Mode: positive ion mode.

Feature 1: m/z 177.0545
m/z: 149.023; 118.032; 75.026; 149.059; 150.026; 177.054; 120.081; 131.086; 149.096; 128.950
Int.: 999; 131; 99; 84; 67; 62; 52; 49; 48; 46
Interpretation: [M+H-H2O]+ of C10H10O4; probably Monoethyl phthalate, CCOC(=O)c1ccccc1C(=O)O or a near isomer. RT = 9.0 min.
Possible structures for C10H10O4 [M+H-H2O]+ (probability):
- 0.30 Monoethyl phthalate, CCOC(=O)c1ccccc1C(=O)O
- 0.70 something else

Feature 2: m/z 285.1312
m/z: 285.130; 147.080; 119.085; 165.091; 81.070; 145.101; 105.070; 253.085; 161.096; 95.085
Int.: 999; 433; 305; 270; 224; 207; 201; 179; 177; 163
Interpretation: Low-mass fragments fit 145.101 C11H13+, 119.085 C9H11+, 81.070 C6H9+. RT = 9.1 min

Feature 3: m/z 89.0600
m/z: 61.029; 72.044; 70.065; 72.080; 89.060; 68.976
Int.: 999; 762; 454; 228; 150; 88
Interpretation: Precursor loses C2H4 to 61.029. Low-mass fragments fit 61.029 C2H5O2+. RT = 9.2 min

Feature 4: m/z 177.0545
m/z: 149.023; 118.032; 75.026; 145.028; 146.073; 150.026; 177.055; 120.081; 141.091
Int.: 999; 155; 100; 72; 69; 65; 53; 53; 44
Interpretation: Fragments: 149.023 C8H5O3+, 145.028 C9H5O2+. [M+H-H2O]+ of C10H10O4; probably Monoethyl phthalate, CCOC(=O)c1ccccc1C(=O)O or a near isomer. RT = 9.3 min.
Possible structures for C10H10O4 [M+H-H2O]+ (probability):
- 0.30 Monoethyl phthalate, CCOC(=O)c1ccccc1C(=O)O
- 0.70 something else

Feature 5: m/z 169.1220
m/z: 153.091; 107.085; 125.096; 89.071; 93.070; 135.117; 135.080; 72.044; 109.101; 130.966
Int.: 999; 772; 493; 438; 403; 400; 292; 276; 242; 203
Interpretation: Fragments: 153.091 C9H13O2+, 135.080 C9H11O+, 125.096 C8H13O+, 109.101 C8H13+, 107.085 C8H11+, 93.070 C7H9+. C10H17O2+; most likely C10H16O2 as [M+H]+. No structure assigned. RT = 9.2 min

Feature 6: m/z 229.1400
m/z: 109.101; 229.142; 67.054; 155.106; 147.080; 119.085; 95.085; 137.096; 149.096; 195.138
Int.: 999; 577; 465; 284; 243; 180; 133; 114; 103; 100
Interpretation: Low-mass fragments fit 155.106 C9H15O2+. RT = 9.2 min

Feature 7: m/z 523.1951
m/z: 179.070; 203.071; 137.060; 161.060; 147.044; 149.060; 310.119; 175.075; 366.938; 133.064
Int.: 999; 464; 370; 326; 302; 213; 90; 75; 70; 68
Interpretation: Ion formula C29H31O9+; adduct and structure open. A better scan would help confirm this. RT = 9.2 min

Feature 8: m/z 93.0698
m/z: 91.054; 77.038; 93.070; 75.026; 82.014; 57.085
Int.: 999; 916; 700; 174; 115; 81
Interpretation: Ion formula C7H9+; adduct and structure open. A better scan would help confirm this. RT = 9.4 min

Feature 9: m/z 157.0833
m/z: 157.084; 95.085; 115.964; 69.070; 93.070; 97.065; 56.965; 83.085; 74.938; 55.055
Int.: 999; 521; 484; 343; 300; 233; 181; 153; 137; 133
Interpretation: Best ion formula, uncertain: C6H14NaO3+. A better scan would help confirm this. RT = 8.9 min

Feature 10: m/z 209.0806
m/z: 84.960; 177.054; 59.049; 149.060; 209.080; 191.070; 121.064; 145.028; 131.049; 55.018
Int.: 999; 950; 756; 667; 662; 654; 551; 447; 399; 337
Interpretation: Fragment formulas: 177.054 C10H9O3+, 59.049 C3H7O+. Ion formula C11H13O4+; adduct and structure open. RT = 9.3 min.
Possible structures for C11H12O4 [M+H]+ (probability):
- 0.19 Sinapaldehyde, COc1cc(C=CC=O)cc(OC)c1O
- 0.06 Methyl ferulate, COC(=O)C=Cc1ccc(O)c(OC)c1
- 0.75 something else

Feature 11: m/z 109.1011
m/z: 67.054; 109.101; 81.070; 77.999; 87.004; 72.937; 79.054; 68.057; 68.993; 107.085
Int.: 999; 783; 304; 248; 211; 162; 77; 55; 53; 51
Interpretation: Peaks explained: 81.070 C6H9+, 79.054 C6H7+, 67.054 C5H7+. Best ion formula, uncertain: C8H13+. May be an in-source fragment. RT = 9.1 min

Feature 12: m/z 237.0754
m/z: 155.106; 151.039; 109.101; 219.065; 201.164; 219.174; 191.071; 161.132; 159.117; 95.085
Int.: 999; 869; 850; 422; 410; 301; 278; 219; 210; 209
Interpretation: Peaks explained: 219.065 C12H11O4+, 151.039 C8H7O3+. Best ion formula, uncertain: C12H13O5+. RT = 8.9 min

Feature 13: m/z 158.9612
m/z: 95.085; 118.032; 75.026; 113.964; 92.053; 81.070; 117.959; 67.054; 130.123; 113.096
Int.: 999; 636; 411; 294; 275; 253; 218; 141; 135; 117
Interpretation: Likely inorganic or metal-containing ion. A better scan would help confirm this. RT = 9.1 min

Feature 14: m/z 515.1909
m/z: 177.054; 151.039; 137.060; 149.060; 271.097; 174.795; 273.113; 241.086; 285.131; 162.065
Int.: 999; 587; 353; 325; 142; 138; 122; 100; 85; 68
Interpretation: Assigned ions: 177.054 C10H9O3+, 151.039 C8H7O3+, 149.060 C9H9O2+, 137.060 C8H9O2+. C27H31O10+; most likely C27H30O10 as [M+H]+. No structure assigned. RT = 8.9 min.
Possible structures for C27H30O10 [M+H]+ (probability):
- 0.34 COc1cc(C(CO)C(=O)c2ccc(OC(CO)C(O)c3ccc(O)c(OC)c3)c(OC)c2)ccc1O
- 0.66 something else

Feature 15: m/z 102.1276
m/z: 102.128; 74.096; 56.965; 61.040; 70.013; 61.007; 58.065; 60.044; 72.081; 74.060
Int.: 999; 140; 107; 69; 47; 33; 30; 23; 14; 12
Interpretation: Main product ions: 74.096 C4H12N+, 72.081 C4H10N+, 58.065 C3H8N+. [M+H]+ of C6H15N; best candidate, uncertain: Triethylamine, CCN(CC)CC. RT = 9.2 min

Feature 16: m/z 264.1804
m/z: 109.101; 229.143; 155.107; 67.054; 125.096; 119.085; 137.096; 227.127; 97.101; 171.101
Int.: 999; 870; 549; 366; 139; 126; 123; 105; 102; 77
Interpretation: Fragment formulas: 229.143 C12H21O4+, 155.107 C9H15O2+, 109.101 C8H13+, 67.054 C5H7+. A weak lead: MG 9:1;O, C12H22O5, [M+NH4]+. RT = 9.1 min

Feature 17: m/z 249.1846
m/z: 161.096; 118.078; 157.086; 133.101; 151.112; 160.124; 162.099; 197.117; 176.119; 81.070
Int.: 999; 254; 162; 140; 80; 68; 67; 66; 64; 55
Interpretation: Fragments: 161.096 C11H13O+, 133.101 C10H13+. C16H25O2+; most likely C16H24O2 as [M+H]+. No structure assigned. RT = 9.3 min

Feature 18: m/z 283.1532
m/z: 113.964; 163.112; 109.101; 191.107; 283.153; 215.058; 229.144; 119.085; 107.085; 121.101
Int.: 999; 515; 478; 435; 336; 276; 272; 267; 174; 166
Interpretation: Main product ions: 229.144 C12H21O4+, 191.107 C12H15O2+, 163.112 C11H15O+, 119.085 C9H11+, 109.101 C8H13+, 107.085 C8H11+. Best ion formula, uncertain: C15H23O5+. RT = 9.2 min.
Possible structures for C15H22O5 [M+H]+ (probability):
- 0.34 artemisinin, CC1CCC2C(C)C(=O)OC3OC4(C)CCC1C32OO4
- 0.03 Spirotenuipesine B, CC1(O)CCC2(C3OC4CC(CO)(O3)C2(C)C4)C2OC21
- 0.63 something else

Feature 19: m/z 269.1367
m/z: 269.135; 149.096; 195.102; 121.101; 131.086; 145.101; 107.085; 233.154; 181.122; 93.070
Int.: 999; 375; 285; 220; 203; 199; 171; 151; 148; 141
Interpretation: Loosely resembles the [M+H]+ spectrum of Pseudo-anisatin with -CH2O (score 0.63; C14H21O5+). Low-mass fragments fit 149.096 C10H13O+, 131.086 C10H11+, 121.101 C9H13+. RT = 9.2 min

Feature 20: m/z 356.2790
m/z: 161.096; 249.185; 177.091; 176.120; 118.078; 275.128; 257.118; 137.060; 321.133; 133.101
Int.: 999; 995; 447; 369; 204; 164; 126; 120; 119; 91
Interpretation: Main product ions: 177.091 C11H13O2+, 161.096 C11H13O+, 137.060 C8H9O2+. [M+NH4]+ of C20H34O4; best candidate, uncertain: 1,4-bis(2-tert-butylperoxypropan-2-yl)benzene, CC(C)(C)OOC(C)(C)c1ccc(C(C)(C)OOC(C)(C)C)cc1. RT = 9.1 min.
Possible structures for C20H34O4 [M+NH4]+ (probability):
- 0.53 1,4-bis(2-tert-butylperoxypropan-2-yl)benzene, CC(C)(C)OOC(C)(C)c1ccc(C(C)(C)OOC(C)(C)C)cc1
- 0.47 something else

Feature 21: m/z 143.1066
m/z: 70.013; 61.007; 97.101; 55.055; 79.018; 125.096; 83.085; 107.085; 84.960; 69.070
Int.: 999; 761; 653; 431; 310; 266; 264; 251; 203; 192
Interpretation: Assigned ions: 97.101 C7H13+, 55.055 C4H7+. C8H15O2+; most likely C8H14O2 as [M+H]+. No structure assigned. RT = 9.0 min.
Possible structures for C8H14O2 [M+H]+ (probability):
- 0.06 Cyclohexyl acetate, CC(=O)OC1CCCCC1
- 0.04 CCCC1CCCC(=O)O1
- 0.90 something else

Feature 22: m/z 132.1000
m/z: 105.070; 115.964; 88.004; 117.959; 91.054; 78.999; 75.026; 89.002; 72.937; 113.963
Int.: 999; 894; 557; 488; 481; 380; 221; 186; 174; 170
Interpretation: No confident match or formula. RT = 9.2 min

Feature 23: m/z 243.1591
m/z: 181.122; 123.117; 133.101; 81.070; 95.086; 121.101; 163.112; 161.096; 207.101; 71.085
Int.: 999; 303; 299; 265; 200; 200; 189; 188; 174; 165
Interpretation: C13H23O4+; most likely C13H22O4 as [M+H]+. No structure assigned. RT = 9.2 min

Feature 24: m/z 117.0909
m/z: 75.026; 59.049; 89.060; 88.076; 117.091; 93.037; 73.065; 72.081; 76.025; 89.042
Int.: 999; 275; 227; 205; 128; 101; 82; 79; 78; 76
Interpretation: Ion formula C6H13O2+; adduct and structure open. A better scan would help confirm this. Much of the strong signal is not assigned to this ion. RT = 9.3 min

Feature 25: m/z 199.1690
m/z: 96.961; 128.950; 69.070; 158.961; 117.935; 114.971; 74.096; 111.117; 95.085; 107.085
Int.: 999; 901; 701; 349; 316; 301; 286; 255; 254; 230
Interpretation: Fragments: 111.117 C8H15+, 107.085 C8H11+, 95.085 C7H11+, 69.070 C5H9+. C12H23O2+; most likely C12H22O2 as [M+H]+. No structure assigned. Much of the strong signal is not assigned to this ion. RT = 9.0 min

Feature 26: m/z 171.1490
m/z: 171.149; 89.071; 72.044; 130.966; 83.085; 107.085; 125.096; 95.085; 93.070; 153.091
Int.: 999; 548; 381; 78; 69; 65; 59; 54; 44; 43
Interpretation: Peaks explained: 89.071 C3H9N2O+, 72.044 C3H6NO+. [M+H]+ of C9H18N2O; a weak lead is 3-Cyclohexyl-1,1-dimethylurea, CN(C)C(=O)NC1CCCCC1 or something close to it. RT = 9.1 min.
Possible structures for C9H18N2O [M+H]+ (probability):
- 0.31 3-Cyclohexyl-1,1-dimethylurea, CN(C)C(=O)NC1CCCCC1
- 0.69 something else

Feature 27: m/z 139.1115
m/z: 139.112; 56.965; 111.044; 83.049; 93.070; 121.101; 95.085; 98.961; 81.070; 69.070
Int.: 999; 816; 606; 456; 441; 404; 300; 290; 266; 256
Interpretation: Main product ions: 121.101 C9H13+, 95.085 C7H11+, 93.070 C7H9+, 83.049 C5H7O+, 81.070 C6H9+, 69.070 C5H9+. Ion formula C9H15O+; adduct and structure open. RT = 9.0 min

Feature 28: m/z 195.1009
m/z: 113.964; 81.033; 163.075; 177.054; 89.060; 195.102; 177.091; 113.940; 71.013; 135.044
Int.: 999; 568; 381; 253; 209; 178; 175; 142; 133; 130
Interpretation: Fragment formulas: 177.091 C11H13O2+, 163.075 C10H11O2+, 135.044 C8H7O2+, 81.033 C5H5O+, 71.013 C3H3O2+. C11H15O3+; most likely C11H14O3 as [M+H]+. No structure assigned. RT = 9.1 min

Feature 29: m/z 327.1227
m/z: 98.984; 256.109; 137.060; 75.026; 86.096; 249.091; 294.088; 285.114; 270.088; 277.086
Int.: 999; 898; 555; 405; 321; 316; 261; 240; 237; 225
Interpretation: Low-mass fragments fit 137.060 C8H9O2+, 86.096 C5H12N+. RT = 9.0 min

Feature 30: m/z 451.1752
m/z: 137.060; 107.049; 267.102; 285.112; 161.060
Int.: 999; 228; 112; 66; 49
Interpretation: Assigned ions: 285.112 C17H17O4+, 267.102 C17H15O3+, 137.060 C8H9O2+, 107.049 C7H7O+. C26H27O7+; most likely C26H26O7 as [M+H]+. No structure assigned. RT = 9.0 min.
Possible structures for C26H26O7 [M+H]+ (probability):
- 0.30 COc1cc(C2Oc3cc(OCCO)c4c(c3CC2O)CCc2cc(O)ccc2-4)ccc1O
- 0.70 something else

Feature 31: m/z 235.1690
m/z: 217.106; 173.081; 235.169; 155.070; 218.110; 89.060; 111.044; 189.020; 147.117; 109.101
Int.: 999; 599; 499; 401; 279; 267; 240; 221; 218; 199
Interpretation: Fragments: 147.117 C11H15+, 111.044 C6H7O2+, 109.101 C8H13+. C15H23O2+; most likely C15H22O2 as [M+H]+. No structure assigned. RT = 9.1 min

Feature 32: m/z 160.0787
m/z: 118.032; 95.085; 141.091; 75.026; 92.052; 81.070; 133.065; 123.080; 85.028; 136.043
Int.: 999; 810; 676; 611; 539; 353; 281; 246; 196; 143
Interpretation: Precursor loses C3H6 to 118.032. Low-mass fragments fit 95.085 C7H11+, 81.070 C6H9+. RT = 9.3 min

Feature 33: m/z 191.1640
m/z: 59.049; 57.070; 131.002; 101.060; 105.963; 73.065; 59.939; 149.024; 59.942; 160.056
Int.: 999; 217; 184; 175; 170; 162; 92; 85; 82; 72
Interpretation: C10H23O3+; most likely C10H22O3 as [M+H]+. No structure assigned. Likely class: Organooxygen compounds. A better scan would help confirm this. RT = 8.9 min.
Possible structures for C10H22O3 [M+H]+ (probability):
- 0.17 1-(1-butoxypropan-2-yloxy)propan-2-ol, CCCCOCC(C)OCC(C)O
- 0.03 2-(2-butoxypropoxy)propan-1-ol, CCCCOC(C)COC(C)CO
- 0.80 something else

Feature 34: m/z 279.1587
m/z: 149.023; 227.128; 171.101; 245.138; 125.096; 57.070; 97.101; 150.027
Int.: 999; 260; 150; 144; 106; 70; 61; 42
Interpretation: Fragments: 227.128 C12H19O4+, 171.101 C9H15O3+, 149.023 C8H5O3+, 125.096 C8H13O+. [M+H]+ of C16H22O4; a weak lead is Dibutyl phthalate, CCCCOC(=O)c1ccccc1C(=O)OCCCC or something close to it. Likely class: Benzene and substituted derivatives. RT = 9.1 min.
Possible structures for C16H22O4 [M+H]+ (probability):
- 0.50 Dibutyl phthalate, CCCCOC(=O)c1ccccc1C(=O)OCCCC
- 0.08 Diisobutyl phthalate, CC(C)COC(=O)c1ccccc1C(=O)OCC(C)C
- 0.42 something else

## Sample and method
Organisms in the study include: Bacteria, Fungi
Acquired on: Q Exactive Plus
Sample: method: reverse phase LC-MS/MS, Q Exactive Plus; material: wood shavings extract; extract: 50% methanol soak
Dataset: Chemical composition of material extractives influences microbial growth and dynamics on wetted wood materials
